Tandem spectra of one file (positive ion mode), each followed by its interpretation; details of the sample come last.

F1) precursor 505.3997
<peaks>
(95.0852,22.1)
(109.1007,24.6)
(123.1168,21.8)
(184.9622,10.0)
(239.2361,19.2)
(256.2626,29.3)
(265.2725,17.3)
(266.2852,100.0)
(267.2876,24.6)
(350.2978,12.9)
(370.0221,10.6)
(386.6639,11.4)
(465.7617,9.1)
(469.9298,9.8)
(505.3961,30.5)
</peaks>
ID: Candidate ion formulas, none certain: C30H53N2O4+, score 0.56. If right, neutral C30H52N2O4, [M+H]+. If C30H53N2O4+: main product ions: 266.2852 C18H36N+, 256.2626 C16H34NO+, 239.2361 C16H31O+, 123.1168 C9H15+, 109.1007 C8H13+, 95.0852 C7H11+. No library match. Retention time: 3165 s.

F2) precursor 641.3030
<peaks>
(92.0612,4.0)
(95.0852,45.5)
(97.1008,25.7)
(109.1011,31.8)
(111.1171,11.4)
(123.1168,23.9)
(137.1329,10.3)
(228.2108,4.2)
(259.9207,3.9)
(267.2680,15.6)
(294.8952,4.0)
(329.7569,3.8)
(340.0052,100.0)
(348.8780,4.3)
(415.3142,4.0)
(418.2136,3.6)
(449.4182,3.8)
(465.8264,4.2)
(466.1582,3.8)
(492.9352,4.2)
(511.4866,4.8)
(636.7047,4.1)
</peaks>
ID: Fragments with one fitting formula: 137.1329 C10H17+, 123.1168 C9H15+, 111.1171 C8H15+, 109.1011 C8H13+, 97.1008 C7H13+, 95.0852 C7H11+. No formula scored well. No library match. Retention time: 3195 s.

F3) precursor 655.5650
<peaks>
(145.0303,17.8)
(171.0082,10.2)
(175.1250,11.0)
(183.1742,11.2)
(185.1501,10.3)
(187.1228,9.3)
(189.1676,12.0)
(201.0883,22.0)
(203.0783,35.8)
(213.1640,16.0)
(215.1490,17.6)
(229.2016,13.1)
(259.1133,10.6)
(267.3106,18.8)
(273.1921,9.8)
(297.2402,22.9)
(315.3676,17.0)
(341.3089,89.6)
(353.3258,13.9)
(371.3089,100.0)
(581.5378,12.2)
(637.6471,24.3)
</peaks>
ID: The ion is C43H75O4+. A better scan would help confirm this. Much of the strong signal is not assigned to this ion. Retention time: 3151 s.

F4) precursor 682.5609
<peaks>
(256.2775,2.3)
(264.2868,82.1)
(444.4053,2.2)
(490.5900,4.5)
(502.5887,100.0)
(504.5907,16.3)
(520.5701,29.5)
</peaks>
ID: The ion is C40H76NO7+. A better scan would help confirm this. Much of the strong signal is not assigned to this ion. Retention time: 3163 s.

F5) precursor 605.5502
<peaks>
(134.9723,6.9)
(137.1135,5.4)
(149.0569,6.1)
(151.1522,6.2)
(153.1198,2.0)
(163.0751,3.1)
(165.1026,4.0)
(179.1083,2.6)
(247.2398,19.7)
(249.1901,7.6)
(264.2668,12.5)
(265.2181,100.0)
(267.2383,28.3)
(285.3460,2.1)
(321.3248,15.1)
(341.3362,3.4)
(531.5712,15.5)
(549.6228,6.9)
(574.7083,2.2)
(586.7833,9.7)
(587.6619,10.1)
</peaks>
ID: Ion formula probably C39H73O4+. Retention time: 3270 s.

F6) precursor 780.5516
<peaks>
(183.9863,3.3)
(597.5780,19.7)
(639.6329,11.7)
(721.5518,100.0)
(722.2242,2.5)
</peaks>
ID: Likely formula C42H80NO8P ([M+Na]+, ion C42H80NNaO8P+). Class: Glycerophospholipids. A better scan would help confirm this. Confidence 0.92. Retention time: 3334 s.
Peak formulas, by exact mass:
  721.5518: C41H79NaO6P+

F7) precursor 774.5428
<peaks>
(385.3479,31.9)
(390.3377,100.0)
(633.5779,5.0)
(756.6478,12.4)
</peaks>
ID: Tentatively the lipid PE 40:6 (C45H78NO8P, [M+H-H2O]+). Confidence 0.51. Retention time: 3346 s.
Peak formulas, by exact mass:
  385.3479: C27H45O+
  390.3377: C25H44NO2+

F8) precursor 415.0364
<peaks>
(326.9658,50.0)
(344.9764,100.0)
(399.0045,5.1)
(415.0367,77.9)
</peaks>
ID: Likely inorganic or metal-containing ion. Confidence 0.80. Retention time: 3346 s.

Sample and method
Organism: Homo sapiens
Acquired on: LTQ Orbitrap Velos
Sample metadata: time: 12 h; method: lipidomics LC-MS/MS, positive mode, HSS T3, LTQ Orbitrap Velos; treatment: icMERS-CoV infection; material: primary lung fibroblasts
Dataset: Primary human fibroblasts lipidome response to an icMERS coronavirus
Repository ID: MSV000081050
